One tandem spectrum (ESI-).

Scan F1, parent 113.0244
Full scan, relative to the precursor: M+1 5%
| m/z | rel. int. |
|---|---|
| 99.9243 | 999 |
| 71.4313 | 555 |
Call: Composition C5H5O3-; not identified further. Possibly formed in the source. Much of the strong signal is not assigned to this ion. Eluted at 4.7 min. CE 15.

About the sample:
Acquired on: Waters SYNAPT G2-S
